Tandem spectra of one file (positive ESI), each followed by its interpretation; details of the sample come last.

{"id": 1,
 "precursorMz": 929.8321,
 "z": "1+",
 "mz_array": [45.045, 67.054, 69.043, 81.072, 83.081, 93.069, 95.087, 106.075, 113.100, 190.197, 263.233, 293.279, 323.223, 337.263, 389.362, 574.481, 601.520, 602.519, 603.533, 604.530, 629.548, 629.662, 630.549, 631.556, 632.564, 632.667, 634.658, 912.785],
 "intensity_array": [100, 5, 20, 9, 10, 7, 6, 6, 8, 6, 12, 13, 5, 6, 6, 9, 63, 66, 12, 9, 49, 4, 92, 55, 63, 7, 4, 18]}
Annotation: Composition C59H110NO6+; not identified further. The selected precursor is its M+1 isotope peak. Observed at 662 s.

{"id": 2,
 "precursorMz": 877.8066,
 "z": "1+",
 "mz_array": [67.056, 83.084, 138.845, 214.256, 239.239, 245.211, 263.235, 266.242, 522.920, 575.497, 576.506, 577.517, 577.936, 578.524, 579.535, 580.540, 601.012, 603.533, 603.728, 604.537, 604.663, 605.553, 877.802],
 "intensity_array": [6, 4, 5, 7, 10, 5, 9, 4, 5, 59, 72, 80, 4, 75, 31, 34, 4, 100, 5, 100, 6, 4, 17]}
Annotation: Ion formula probably C55H106NO6+. The selected precursor is its M+1 isotope peak. Observed at 665 s.

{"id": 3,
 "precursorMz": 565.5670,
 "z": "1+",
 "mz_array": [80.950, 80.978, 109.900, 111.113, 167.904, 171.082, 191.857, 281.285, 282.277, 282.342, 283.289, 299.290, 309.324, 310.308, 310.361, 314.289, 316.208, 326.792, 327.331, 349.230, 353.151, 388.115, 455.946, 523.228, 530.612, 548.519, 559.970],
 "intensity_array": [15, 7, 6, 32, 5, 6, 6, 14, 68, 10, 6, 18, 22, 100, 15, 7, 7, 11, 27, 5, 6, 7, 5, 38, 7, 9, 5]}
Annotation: Ion formula probably C36H73N2O2+. Observed at 673 s.

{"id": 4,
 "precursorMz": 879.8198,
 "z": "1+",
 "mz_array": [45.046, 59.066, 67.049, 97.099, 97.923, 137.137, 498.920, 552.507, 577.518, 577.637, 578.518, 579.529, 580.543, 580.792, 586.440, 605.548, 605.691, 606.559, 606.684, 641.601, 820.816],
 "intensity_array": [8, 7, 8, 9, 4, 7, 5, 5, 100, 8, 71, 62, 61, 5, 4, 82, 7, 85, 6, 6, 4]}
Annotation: Ion formula probably C55H108NO6+. Observed at 685 s.

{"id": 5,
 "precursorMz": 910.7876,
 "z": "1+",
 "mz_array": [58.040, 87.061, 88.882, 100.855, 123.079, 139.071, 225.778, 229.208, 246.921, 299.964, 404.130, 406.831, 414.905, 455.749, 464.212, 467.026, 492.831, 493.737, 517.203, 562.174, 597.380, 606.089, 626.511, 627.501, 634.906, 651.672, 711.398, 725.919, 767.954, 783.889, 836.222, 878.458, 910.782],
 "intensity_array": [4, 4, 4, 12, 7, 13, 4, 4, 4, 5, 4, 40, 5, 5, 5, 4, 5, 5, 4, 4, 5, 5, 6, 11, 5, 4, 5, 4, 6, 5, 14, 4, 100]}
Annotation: Ion formula probably C58H104NO6+. Observed at 690 s.

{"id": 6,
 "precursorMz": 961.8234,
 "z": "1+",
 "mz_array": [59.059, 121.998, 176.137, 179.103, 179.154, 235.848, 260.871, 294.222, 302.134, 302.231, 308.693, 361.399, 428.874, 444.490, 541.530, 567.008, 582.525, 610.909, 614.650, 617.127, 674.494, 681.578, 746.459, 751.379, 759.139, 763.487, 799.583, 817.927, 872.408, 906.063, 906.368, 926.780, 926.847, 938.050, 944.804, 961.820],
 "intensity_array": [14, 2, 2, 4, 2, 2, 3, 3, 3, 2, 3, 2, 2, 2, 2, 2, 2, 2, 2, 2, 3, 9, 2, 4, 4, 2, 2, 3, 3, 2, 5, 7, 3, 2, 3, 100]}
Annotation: Composition C61H110NaO6+; not identified further. This ion alone may not settle the call. Observed at 691 s.

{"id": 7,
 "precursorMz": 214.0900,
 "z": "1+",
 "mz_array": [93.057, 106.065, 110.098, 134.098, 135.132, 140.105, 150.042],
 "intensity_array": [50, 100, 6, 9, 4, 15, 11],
 "assignment": ["C6H7N+•", "C7H8N+", "", "", "", "", ""]}
Annotation: Likely formula C10H15NO2S ([M+H]+, ion C10H16NO2S+). Observed at 694 s.

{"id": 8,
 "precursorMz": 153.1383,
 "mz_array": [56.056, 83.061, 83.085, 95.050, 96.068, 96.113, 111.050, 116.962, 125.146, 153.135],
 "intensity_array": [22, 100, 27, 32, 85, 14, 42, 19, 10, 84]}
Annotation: Small ions: 83.085 C6H11+, 83.061 C4H7N2+. Observed at 697 s.

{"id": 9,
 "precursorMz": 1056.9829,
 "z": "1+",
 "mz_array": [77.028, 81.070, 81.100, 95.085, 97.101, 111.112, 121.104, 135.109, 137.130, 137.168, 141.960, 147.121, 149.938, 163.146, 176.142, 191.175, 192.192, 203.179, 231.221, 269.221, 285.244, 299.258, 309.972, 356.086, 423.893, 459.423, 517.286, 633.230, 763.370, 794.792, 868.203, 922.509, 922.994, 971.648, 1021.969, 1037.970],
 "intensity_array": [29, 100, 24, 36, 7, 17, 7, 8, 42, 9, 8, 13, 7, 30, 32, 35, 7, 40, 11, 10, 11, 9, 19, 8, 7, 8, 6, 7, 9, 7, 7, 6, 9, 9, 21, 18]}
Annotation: Small ions: 97.101 C7H13+, 95.085 C7H11+, 81.070 C6H9+. Observed at 699 s.

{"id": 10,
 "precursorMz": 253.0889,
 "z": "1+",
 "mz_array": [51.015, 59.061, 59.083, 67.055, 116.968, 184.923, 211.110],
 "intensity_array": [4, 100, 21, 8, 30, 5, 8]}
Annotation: Small ions: 67.055 C5H7+. Observed at 700 s.

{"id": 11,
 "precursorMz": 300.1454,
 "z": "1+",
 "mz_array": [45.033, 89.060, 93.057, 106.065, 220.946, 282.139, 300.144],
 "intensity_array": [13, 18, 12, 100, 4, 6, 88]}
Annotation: Small ions: 106.065 C7H8N+, 45.033 C2H5O+. Ranked ion formulas (unconfirmed): C14H22NO6+ (38% of fragment height). Observed at 702 s.

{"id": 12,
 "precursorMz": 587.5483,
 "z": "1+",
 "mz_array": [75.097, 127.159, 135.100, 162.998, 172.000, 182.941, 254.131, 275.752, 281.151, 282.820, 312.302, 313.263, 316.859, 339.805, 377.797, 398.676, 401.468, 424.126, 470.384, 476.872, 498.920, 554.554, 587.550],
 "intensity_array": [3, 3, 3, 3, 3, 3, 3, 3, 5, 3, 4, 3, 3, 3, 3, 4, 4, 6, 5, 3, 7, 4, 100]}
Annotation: Composition C36H72N2NaO2+; not identified further. This ion alone may not settle the call. Observed at 702 s.

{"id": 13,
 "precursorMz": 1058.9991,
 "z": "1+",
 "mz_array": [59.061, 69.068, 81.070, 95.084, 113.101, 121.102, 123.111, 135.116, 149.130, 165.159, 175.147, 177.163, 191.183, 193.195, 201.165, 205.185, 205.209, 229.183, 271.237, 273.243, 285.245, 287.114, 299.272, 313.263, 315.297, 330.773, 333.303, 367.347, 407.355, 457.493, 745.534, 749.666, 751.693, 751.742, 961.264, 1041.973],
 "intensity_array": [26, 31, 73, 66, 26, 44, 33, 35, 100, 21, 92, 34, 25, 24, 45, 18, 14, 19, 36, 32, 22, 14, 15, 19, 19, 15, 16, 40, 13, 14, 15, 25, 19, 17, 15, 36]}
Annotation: Small ions: 135.116 C10H15+, 81.070 C6H9+, 59.061 C2H7N2+. Observed at 707 s.

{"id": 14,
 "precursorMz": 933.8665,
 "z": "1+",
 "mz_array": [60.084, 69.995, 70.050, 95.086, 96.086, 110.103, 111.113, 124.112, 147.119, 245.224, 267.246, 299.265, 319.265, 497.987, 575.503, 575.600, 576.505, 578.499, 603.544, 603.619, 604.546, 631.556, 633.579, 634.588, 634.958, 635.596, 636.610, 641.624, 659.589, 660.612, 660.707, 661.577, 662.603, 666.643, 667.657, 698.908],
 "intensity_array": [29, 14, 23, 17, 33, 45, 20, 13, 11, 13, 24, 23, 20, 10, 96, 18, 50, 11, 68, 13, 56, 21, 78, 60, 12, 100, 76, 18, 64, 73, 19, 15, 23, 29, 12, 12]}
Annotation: Ion formula probably C59H114NO6+. The selected precursor is its M+1 isotope peak. Observed at 707 s.

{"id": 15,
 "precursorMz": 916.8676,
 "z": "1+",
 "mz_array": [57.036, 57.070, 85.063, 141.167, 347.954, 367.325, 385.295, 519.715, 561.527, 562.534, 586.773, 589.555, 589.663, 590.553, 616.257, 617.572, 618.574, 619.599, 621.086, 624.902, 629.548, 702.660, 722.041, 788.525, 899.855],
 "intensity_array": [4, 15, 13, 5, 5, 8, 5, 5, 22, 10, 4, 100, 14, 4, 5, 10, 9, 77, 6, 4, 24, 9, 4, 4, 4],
 "assignment": ["", "C4H9+", "", "", "", "", "C22H41O5+", "", "", "", "", "C39H73O3+", "C42H85+", "", "", "C40H75NO3+•", "", "C41H79O3+", "", "", "", "", "", "", ""]}
Annotation: Ion formula probably C59H114NO5+. Observed at 711 s.

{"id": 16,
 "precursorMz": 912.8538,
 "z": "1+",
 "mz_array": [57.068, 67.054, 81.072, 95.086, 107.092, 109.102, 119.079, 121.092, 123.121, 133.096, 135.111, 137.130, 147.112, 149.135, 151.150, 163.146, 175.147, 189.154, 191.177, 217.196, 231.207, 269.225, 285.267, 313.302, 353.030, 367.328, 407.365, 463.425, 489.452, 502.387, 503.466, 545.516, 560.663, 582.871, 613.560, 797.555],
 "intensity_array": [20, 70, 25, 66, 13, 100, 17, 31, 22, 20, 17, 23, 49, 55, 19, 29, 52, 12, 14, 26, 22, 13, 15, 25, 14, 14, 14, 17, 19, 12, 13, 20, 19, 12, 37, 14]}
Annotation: Ion formula probably C63H110NO2+. Some main peaks are unassigned, so the spectrum may be mixed. Observed at 713 s.

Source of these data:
Source: Mus musculus
Run details: method: Q-TOF positive mode, MS/MS, CSH column
Project: Metabolomics Workbench ST000321 - GNPS - Effects of LGG on current drinkers gut metabolism
Tags: Metabolomics Workbench, ST000321, Metabolomics
